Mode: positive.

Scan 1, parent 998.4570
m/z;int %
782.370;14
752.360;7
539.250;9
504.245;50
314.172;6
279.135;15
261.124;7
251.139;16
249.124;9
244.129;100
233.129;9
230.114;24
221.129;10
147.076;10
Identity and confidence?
C40H72N9O16S2+; most likely C20H34N4O8S as [2M+NH4]+. No structure assigned. Class: Polypeptides. Another ion of the same compound would help confirm this. Retention 164 s.
Fragment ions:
  m/z 147.076 C5H11N2O3+

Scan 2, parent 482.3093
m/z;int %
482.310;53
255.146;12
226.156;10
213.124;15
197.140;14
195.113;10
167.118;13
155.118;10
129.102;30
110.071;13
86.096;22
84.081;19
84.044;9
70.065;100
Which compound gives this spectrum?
C22H40N7O5+; most likely C22H39N7O5 as [M+H]+. No structure assigned. Class: Polypeptides. Retention 165 s.
Fragment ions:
  m/z 482.310 C22H40N7O5+ (precursor)
  m/z 255.146 C11H19N4O3+
  m/z 226.156 C11H20N3O2+
  m/z 213.124 C10H17N2O3+
  m/z 197.140 C9H17N4O+
  m/z 195.113 C10H15N2O2+
  m/z 167.118 C9H15N2O+
  m/z 155.118 C8H15N2O+
  m/z 129.102 C6H13N2O+
  m/z 110.071 C5H8N3+
  m/z 86.096 C5H12N+
  m/z 84.081 C5H10N+
  m/z 84.044 C4H6NO+
  m/z 70.065 C4H8N+

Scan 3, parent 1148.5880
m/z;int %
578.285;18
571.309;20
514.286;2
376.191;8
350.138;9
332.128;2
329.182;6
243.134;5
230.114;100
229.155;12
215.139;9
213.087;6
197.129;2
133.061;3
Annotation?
Best ion formula, uncertain: C49H86N11O18S+. Retention 166 s.
Fragment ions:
  m/z 229.155 C11H21N2O3+
  m/z 215.139 C10H19N2O3+

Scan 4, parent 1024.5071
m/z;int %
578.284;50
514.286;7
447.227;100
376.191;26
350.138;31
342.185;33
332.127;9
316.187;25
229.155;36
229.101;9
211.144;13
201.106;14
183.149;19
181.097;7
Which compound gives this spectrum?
Best ion formula, uncertain: C48H70N11O14+. Another ion of the same compound would help confirm this. Retention 166 s.
Fragment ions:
  m/z 316.187 C14H26N3O5+
  m/z 229.155 C11H21N2O3+
  m/z 211.144 C11H19N2O2+
  m/z 183.149 C10H19N2O+
  m/z 181.097 C9H13N2O2+

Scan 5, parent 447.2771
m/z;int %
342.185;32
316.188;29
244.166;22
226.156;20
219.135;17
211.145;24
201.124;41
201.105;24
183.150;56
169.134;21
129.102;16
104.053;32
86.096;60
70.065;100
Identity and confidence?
Low-mass fragments fit 169.134 C9H17N2O+, 129.102 C6H13N2O+, 86.096 C5H12N+, 70.065 C4H8N+. Often a marker: 86.096 (leucine or isoleucine immonium), 70.065 (proline immonium); isomers are possible. No formula scored well. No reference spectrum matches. Retention 166 s.

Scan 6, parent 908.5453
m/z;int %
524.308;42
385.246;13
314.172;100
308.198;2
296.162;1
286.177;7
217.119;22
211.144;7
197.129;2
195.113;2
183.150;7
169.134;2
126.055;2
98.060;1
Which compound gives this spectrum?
Best ion formula, uncertain: C38H74N11O14+. Another ion of the same compound would help confirm this. Retention 167 s.
Fragment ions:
  m/z 217.119 C9H17N2O4+
  m/z 211.144 C11H19N2O2+
  m/z 183.150 C10H19N2O+

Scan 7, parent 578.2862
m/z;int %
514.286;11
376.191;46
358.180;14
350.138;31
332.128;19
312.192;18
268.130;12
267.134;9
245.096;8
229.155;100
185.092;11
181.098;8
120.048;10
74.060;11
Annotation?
Best ion formula, uncertain: C24H44N5O9S+. Retention 167 s.
Fragment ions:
  m/z 514.286 C23H40N5O8+ loss of CH4OS
  m/z 376.191 C16H30N3O5S+
  m/z 358.180 C16H28N3O4S+
  m/z 350.138 C13H24N3O6S+
  m/z 332.128 C13H22N3O5S+
  m/z 312.192 C15H26N3O4+
  m/z 268.130 C12H18N3O4+
  m/z 267.134 C13H19N2O4+
  m/z 229.155 C11H21N2O3+
  m/z 185.092 C8H13N2O3+
  m/z 181.098 C9H13N2O2+
  m/z 120.048 C4H10NOS+
  m/z 74.060 C3H8NO+

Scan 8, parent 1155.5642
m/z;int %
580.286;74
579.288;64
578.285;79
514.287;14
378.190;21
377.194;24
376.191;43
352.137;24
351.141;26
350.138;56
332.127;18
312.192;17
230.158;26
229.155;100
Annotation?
C48H87N10O18S2+; most likely C24H43N5O9S as [2M+H]+. No structure assigned. Another ion of the same compound would help confirm this. Retention 167 s.
Fragment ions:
  m/z 229.155 C11H21N2O3+

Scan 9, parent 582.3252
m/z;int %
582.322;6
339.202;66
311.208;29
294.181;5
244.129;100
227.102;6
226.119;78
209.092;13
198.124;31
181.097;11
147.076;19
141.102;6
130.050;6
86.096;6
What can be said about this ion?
Best ion formula, uncertain: C26H44N7O8+. Retention 169 s.
Fragment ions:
  m/z 582.322 C26H44N7O8+ (precursor)
  m/z 294.181 C15H24N3O3+
  m/z 244.129 C10H18N3O4+
  m/z 227.102 C10H15N2O4+
  m/z 226.119 C10H16N3O3+
  m/z 209.092 C10H13N2O3+
  m/z 198.124 C9H16N3O2+
  m/z 181.097 C9H13N2O2+
  m/z 147.076 C5H11N2O3+
  m/z 141.102 C7H13N2O+
  m/z 130.050 C5H8NO3+
  m/z 86.096 C5H12N+

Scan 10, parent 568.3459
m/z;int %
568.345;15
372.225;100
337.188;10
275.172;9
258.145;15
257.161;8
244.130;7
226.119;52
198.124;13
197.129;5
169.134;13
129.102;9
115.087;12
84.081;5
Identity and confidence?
[M+H]+ of C26H45N7O7; probably CC(C)C(NC(=O)C1CCCN1)C(=O)N1CCCC1C(=O)NC(CCC(N)=O)C(=O)NC(CCCCN)C(=O)O or a near isomer. Class: Polypeptides. Retention 169 s.
Fragment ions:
  m/z 568.345 C26H46N7O7+ (precursor)
  m/z 372.225 C16H30N5O5+
  m/z 337.188 C16H25N4O4+
  m/z 275.172 C11H23N4O4+
  m/z 257.161 C11H21N4O3+
  m/z 226.119 C10H16N3O3+
  m/z 198.124 C9H16N3O2+
  m/z 197.129 C10H17N2O2+
  m/z 169.134 C9H17N2O+
  m/z 129.102 C6H13N2O+
  m/z 115.087 C5H11N2O+
  m/z 84.081 C5H10N+
Structure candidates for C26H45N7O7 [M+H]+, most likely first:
  CC(C)C(NC(=O)C1CCCN1)C(=O)N1CCCC1C(=O)NC(CCC(N)=O)C(=O)NC(CCCCN)C(=O)O (0.74)
  something else (0.26)

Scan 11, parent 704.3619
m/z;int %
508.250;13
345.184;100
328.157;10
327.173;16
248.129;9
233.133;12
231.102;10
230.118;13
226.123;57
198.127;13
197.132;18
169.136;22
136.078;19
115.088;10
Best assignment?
Candidate ion formulas, none certain: C32H54N3O14+ (84% of fragment height). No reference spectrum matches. Retention 169 s.

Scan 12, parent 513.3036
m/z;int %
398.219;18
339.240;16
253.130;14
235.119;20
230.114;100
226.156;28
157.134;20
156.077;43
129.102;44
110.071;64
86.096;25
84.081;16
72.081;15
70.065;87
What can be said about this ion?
Best ion formula, uncertain: C23H41N6O7+. Retention 170 s.
Fragment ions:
  m/z 339.240 C17H31N4O3+
  m/z 253.130 C11H17N4O3+
  m/z 235.119 C11H15N4O2+
  m/z 230.114 C9H16N3O4+
  m/z 226.156 C11H20N3O2+
  m/z 157.134 C8H17N2O+
  m/z 156.077 C6H10N3O2+
  m/z 129.102 C6H13N2O+
  m/z 110.071 C5H8N3+
  m/z 86.096 C5H12N+
  m/z 84.081 C5H10N+
  m/z 72.081 C4H10N+
  m/z 70.065 C4H8N+

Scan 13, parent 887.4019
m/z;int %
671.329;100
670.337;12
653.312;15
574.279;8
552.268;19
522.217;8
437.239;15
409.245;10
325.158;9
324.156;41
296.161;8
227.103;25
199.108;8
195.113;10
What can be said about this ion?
C37H59N8O17+; most likely C37H58N8O17 as [M+H]+. No structure assigned. Retention 170 s.
Fragment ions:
  m/z 552.268 C25H38N5O9+
  m/z 227.103 C10H15N2O4+
  m/z 199.108 C9H15N2O3+
  m/z 195.113 C10H15N2O2+

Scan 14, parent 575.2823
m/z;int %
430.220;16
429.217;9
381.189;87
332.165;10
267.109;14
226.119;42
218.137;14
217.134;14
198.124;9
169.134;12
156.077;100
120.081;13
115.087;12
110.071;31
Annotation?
[M+H]+ of C27H38N6O8; probably NC(=O)CCC(NC(=O)C1CCCN1C(=O)C1CCCN1C(=O)C(N)Cc1ccccc1)C(=O)NC(CO)C(=O)O or a near isomer. Class: Polypeptides. This scan alone may not settle the call. Retention 171 s.
Fragment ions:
  m/z 430.220 C19H32N3O8+
  m/z 381.189 C16H25N6O5+
  m/z 332.165 C22H22NO2+
  m/z 267.109 C11H15N4O4+
  m/z 226.119 C10H16N3O3+
  m/z 217.134 C13H17N2O+
  m/z 198.124 C9H16N3O2+
  m/z 169.134 C9H17N2O+
  m/z 156.077 C6H10N3O2+
  m/z 120.081 C8H10N+
  m/z 115.087 C5H11N2O+
  m/z 110.071 C5H8N3+
Structure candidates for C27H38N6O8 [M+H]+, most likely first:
  NC(=O)CCC(NC(=O)C1CCCN1C(=O)C1CCCN1C(=O)C(N)Cc1ccccc1)C(=O)NC(CO)C(=O)O (0.74)
  something else (0.26)

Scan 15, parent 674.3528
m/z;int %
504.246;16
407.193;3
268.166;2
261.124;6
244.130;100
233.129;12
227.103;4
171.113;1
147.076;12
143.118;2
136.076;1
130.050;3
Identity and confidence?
[M+H]+ of C32H47N7O9; a weak lead is CC(N)C(=O)NC(C(=O)N1CCCC1C(=O)NC(Cc1ccc(O)cc1)C(=O)N1CCCC1C(=O)NC(CCC(N)=O)C(=O)O)C(C)C or something close to it. Retention 171 s.
Fragment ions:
  m/z 504.246 C24H34N5O7+
  m/z 261.124 C14H17N2O3+
  m/z 244.130 C10H18N3O4+
  m/z 233.129 C13H17N2O2+
  m/z 227.103 C10H15N2O4+
  m/z 147.076 C5H11N2O3+
Structure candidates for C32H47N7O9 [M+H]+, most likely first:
  CC(N)C(=O)NC(C(=O)N1CCCC1C(=O)NC(Cc1ccc(O)cc1)C(=O)N1CCCC1C(=O)NC(CCC(N)=O)C(=O)O)C(C)C (0.52)
  something else (0.48)

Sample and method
Organism: Escherichia coli
Instrument: Orbitrap ID-X
Extract: XAD resin
Medium: LB
Method: Orbitrap ID-X LC-MS/MS
Study: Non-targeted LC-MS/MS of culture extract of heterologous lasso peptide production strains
